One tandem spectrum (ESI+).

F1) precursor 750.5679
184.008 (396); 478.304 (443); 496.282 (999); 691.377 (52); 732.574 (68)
Best ion formula, uncertain: C40H81NO9P+. Observed at 925 s.

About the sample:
Species: Homo sapiens
Mass spectrometer: LTQ Orbitrap Velos
Study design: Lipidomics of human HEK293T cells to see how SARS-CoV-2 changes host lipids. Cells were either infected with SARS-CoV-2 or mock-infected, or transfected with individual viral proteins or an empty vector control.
Sample: strain: HEK293T; material: cells; treatment: viral protein orf9b plasmid; time: 48 h
Project: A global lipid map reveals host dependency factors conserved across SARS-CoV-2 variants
